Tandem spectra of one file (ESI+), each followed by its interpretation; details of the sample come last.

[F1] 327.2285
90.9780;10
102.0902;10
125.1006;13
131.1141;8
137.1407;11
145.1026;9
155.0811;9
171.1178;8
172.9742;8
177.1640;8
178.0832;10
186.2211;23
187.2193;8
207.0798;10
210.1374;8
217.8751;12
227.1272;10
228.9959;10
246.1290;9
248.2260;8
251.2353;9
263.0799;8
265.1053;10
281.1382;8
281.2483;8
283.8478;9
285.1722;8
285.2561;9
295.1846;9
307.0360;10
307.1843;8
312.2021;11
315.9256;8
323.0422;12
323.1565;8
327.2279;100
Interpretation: The ion is C20H32NaO2+. Another ion of the same compound would help confirm this. Eluted at 7.3 min.

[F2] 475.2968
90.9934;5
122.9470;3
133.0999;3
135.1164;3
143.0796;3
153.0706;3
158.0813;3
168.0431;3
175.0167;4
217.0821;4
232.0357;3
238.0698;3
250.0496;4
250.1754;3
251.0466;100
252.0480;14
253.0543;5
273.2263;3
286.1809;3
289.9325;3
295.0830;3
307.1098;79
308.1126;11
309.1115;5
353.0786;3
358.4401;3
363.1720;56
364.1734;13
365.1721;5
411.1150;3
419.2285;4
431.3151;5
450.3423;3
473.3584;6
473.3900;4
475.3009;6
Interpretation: Likely formula C28H43O4P ([M+H]+, ion C28H44O4P+). Class: Organic phosphoric acids and derivatives. Eluted at 8.8 min.
Structure candidates for C28H43O4P [M+H]+, most likely first: 30% bis(2,4-ditert-butylphenyl) hydrogen phosphate, CC(C)(C)c1ccc(OP(=O)(O)Oc2ccc(C(C)(C)C)cc2C(C)(C)C)c(C(C)(C)C)c1; 7% bis(2,6-ditert-butylphenyl) hydrogen phosphate, CC(C)(C)c1cccc(C(C)(C)C)c1OP(=O)(O)Oc1c(C(C)(C)C)cccc1C(C)(C)C; 4% CC(C)(C)CC(C)(C)c1ccc(OP(=O)(O)Oc2ccc(C(C)(C)CC(C)(C)C)cc2)cc1; 3% bis(3,5-ditert-butylphenyl) hydrogen phosphate, CC(C)(C)c1cc(OP(=O)(O)Oc2cc(C(C)(C)C)cc(C(C)(C)C)c2)cc(C(C)(C)C)c1; 56% not listed
Peaks: 307.1098 C16H20O4P+; 363.1720 C20H28O4P+; 475.3009 C28H44O4P+ (precursor)

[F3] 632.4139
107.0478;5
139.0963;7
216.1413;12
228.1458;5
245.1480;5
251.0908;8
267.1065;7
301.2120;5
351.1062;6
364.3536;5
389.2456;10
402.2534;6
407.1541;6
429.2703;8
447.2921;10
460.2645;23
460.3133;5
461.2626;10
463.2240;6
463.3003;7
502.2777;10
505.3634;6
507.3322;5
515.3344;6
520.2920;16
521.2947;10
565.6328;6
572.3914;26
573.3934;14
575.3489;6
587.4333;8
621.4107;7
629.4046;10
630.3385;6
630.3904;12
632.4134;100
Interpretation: Best ion formula, uncertain: C34H59NNaO8+. This scan alone may not settle the call. Eluted at 8.7 min.
Peaks: 267.1065 C10H19O8+; 301.2120 C18H30NaO2+; 351.1062 C15H20NaO8+; 402.2534 C20H36NO7+; 460.2645 C24H39NNaO6+; 502.2777 C26H41NNaO7+; 520.2920 C26H43NNaO8+; 572.3914 C32H55NNaO6+; 632.4134 C34H59NNaO8+ (precursor)

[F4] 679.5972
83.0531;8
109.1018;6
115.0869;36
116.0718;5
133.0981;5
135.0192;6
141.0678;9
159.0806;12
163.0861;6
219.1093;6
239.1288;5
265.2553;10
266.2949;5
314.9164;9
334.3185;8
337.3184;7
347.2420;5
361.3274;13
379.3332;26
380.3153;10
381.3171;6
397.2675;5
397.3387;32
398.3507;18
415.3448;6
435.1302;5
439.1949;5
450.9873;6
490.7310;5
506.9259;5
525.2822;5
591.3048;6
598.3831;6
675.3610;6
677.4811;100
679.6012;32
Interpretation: By mass alone: 116.0718 C5H10NO2+, 115.0869 C5H11N2O+, 109.1018 C8H13+. Eluted at 8.0 min.

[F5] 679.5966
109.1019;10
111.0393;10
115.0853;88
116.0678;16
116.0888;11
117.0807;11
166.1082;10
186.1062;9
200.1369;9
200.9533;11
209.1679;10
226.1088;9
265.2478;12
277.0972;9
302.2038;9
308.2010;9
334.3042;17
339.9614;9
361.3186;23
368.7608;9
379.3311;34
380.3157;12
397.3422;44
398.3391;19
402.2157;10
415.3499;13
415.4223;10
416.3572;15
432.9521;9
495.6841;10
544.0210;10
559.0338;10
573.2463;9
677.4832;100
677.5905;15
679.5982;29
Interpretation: By mass alone: 115.0853 C5H11N2O+, 109.1019 C8H13+. Eluted at 8.0 min.

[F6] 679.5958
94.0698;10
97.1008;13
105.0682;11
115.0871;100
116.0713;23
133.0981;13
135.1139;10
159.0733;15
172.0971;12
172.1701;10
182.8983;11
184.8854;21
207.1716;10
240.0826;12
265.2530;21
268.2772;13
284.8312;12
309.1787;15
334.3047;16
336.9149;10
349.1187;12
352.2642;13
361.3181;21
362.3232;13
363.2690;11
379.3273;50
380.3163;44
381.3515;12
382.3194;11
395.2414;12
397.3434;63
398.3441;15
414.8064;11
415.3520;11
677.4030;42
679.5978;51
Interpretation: By mass alone: 116.0713 C5H10NO2+, 115.0871 C5H11N2O+, 97.1008 C7H13+. Eluted at 8.3 min.

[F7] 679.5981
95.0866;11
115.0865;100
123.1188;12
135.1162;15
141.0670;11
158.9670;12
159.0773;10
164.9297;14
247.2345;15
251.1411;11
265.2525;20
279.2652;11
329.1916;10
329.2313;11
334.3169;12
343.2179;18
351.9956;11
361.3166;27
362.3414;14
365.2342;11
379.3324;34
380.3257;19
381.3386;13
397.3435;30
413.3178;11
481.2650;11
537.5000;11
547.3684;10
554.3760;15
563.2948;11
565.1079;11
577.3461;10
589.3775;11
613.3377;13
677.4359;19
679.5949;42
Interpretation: Best ion formula, uncertain: C41H79N2O5+. Eluted at 7.9 min.
Structure candidates, most likely first: 14% CCCCCCCCC=CCCCCCCCC(=O)OC(CCCCCCCCC)CCCCCCCC(=O)NC(CCCN)C(=O)O as [M+H]+; 5% CCCCCCCCCCCCCCCC(O)CC(=O)OC(CCCCCCCCCCCCCCC)CC(=O)NC(CCCN)C(=O)O as [M+H-H2O]+; 81% not listed
Peaks: 95.0866 C7H11+; 115.0865 C5H11N2O+; 123.1188 C9H15+; 135.1162 C10H15+; 141.0670 C6H9N2O2+; 159.0773 C6H11N2O3+; 265.2525 C18H33O+; 279.2652 C19H35O+; 329.2313 C18H33O5+; 362.3414 C24H44NO+; 365.2342 C21H33O5+; 379.3324 C23H43N2O2+; 381.3386 C24H45O3+; 397.3435 C23H45N2O3+; 679.5949 C41H79N2O5+ (precursor)

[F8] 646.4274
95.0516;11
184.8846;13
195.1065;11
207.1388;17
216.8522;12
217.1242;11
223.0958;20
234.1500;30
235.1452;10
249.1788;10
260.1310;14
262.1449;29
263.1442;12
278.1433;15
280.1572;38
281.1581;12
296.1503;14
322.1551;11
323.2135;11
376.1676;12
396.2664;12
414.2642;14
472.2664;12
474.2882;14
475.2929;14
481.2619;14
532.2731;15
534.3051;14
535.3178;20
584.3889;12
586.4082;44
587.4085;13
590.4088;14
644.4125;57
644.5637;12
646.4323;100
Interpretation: Best ion formula, uncertain: C35H61NNaO8+. This scan alone may not settle the call. Eluted at 9.4 min.
Peaks: 207.1388 C13H19O2+; 217.1242 C14H17O2+; 234.1500 C14H20NO2+; 260.1310 C15H18NO3+; 262.1449 C15H20NO3+; 263.1442 C19H19O+; 280.1572 C15H22NO4+; 414.2642 C23H37NNaO4+; 472.2664 C25H39NNaO6+; 474.2882 C25H41NNaO6+; 534.3051 C27H45NNaO8+; 586.4082 C33H57NNaO6+; 646.4323 C35H61NNaO8+ (precursor)

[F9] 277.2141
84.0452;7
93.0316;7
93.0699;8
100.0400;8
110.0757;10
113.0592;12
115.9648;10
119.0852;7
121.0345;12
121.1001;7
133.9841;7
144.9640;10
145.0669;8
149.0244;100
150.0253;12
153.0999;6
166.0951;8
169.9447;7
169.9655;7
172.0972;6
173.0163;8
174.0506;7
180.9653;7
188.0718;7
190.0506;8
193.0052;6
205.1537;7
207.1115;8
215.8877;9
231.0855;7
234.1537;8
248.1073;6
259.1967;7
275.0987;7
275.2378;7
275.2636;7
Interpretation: Best ion formula, uncertain: C16H30NaO2+. Another ion of the same compound would help confirm this. Some main peaks are unassigned, so the spectrum may be mixed. Eluted at 8.2 min.

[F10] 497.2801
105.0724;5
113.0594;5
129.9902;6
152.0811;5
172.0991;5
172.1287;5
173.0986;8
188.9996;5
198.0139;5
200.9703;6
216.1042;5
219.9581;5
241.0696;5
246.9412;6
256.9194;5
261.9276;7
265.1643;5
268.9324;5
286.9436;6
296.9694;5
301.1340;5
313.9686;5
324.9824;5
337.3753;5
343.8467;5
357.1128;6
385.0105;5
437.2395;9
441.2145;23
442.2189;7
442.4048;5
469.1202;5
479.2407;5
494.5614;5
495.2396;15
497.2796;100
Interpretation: The ion is C28H43NaO4P+. Another ion of the same compound would help confirm this. Eluted at 8.7 min.

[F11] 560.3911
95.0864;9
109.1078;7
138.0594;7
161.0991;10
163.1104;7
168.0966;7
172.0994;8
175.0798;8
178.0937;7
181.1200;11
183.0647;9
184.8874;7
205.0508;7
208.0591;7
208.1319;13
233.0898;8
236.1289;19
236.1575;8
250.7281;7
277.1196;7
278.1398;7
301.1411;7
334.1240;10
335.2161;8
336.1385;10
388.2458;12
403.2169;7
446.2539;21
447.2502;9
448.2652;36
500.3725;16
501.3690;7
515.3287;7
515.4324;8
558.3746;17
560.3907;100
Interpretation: Best ion formula, uncertain: C31H55NNaO6+. This scan alone may not settle the call. Eluted at 9.4 min.
Peaks: 95.0864 C7H11+; 181.1200 C9H18NaO2+; 205.0508 C11H9O4+; 236.1289 C13H18NO3+; 334.1240 C15H21NNaO6+; 335.2161 C18H32NaO4+; 336.1385 C15H23NNaO6+; 388.2458 C21H35NNaO4+; 446.2539 C23H37NNaO6+; 448.2652 C23H39NNaO6+; 500.3725 C29H51NNaO4+; 515.3287 C29H48NaO6+; 560.3907 C31H55NNaO6+ (precursor)

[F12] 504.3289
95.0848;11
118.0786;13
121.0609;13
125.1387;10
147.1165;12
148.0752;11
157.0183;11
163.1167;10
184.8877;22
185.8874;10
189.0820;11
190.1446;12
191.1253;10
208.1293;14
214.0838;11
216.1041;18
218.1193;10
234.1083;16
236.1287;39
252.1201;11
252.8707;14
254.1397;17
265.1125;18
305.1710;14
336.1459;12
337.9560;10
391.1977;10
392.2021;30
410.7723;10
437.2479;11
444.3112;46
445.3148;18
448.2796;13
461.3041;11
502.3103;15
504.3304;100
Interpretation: Likely formula C27H47NO6 ([M+Na]+, ion C27H47NNaO6+). This scan alone may not settle the call. Eluted at 8.5 min.
Peaks: 121.0609 C6H10NaO+; 147.1165 C11H15+; 190.1446 C9H20NO3+; 208.1293 C10H19NNaO2+; 214.0838 C11H13NNaO2+; 216.1041 C13H14NO2+; 218.1193 C13H16NO2+; 234.1083 C11H17NNaO3+; 252.1201 C11H19NNaO4+; 254.1397 C13H20NO4+; 305.1710 C16H26NaO4+; 336.1459 C15H23NNaO6+; 392.2021 C19H31NNaO6+; 504.3304 C27H47NNaO6+ (precursor)

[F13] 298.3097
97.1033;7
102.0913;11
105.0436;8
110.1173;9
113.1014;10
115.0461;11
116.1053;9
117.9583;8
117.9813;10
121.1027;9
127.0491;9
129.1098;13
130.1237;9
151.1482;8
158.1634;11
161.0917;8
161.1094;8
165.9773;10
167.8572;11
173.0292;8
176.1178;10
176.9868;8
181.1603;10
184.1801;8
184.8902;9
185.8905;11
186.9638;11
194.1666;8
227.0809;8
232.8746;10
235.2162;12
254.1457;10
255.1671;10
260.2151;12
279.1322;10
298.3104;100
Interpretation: Best ion formula, uncertain: C19H40NO+. Some main peaks are unassigned, so the spectrum may be mixed. Eluted at 9.1 min.

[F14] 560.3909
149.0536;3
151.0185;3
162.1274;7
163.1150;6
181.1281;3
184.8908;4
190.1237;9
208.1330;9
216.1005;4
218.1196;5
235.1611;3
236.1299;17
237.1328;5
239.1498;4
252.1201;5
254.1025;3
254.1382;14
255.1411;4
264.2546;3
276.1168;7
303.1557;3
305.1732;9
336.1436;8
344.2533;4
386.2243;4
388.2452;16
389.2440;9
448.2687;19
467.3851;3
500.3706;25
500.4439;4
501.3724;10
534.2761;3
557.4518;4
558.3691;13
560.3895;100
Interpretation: Likely formula C31H55NO6 ([M+Na]+, ion C31H55NNaO6+). Eluted at 9.4 min.
Peaks: 162.1274 C11H16N+; 190.1237 C12H16NO+; 218.1196 C13H16NO2+; 236.1299 C13H18NO3+; 239.1498 C10H23O6+; 252.1201 C11H19NNaO4+; 303.1557 C16H24NaO4+; 336.1436 C15H23NNaO6+; 344.2533 C20H35NNaO2+; 388.2452 C21H35NNaO4+; 448.2687 C23H39NNaO6+; 467.3851 C30H52NaO2+; 500.3706 C29H51NNaO4+; 560.3895 C31H55NNaO6+ (precursor)

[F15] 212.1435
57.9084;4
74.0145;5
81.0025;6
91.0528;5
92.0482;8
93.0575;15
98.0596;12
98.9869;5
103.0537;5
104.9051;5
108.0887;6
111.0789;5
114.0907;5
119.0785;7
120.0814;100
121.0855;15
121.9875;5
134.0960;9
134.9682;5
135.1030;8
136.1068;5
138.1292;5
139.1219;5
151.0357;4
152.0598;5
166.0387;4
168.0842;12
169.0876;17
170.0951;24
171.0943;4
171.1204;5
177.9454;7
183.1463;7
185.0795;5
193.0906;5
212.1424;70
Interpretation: Likely formula C15H17N ([M+H]+, ion C15H18N+). Eluted at 7.2 min.
Structure candidates for C15H17N [M+H]+, most likely first: 29% N-phenyl-4-propan-2-ylaniline, CC(C)c1ccc(Nc2ccccc2)cc1; 10% N-phenyl-3-propan-2-ylaniline, CC(C)c1cccc(Nc2ccccc2)c1; 61% not listed
Peaks: 91.0528 C7H7+; 92.0482 C6H6N+; 103.0537 C8H7+; 120.0814 C8H10N+; 134.0960 C9H12N+; 170.0951 C12H12N+; 212.1424 C15H18N+ (precursor)

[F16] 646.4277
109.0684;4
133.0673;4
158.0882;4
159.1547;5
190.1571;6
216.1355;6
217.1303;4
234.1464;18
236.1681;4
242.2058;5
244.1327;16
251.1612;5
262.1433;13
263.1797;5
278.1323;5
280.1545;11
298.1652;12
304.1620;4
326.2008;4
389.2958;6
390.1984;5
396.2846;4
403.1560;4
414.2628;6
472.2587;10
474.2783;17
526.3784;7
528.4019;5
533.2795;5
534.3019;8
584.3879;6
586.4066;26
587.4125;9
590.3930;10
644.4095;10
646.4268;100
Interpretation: Best ion formula, uncertain: C35H61NNaO8+. This scan alone may not settle the call. Eluted at 9.4 min.
Peaks: 216.1355 C12H19NNaO+; 251.1612 C13H24NaO3+; 414.2628 C23H37NNaO4+; 474.2783 C25H41NNaO6+; 526.3784 C29H52NO7+; 534.3019 C27H45NNaO8+; 584.3879 C33H55NNaO6+; 586.4066 C33H57NNaO6+; 646.4268 C35H61NNaO8+ (precursor)

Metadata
Source given for the study: environmental samples
Mass spectrometer: maXis
Preparation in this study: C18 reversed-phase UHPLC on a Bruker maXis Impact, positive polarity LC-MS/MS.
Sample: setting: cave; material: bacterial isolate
Project: Cave Bacteria Metabolic Profiling
Repository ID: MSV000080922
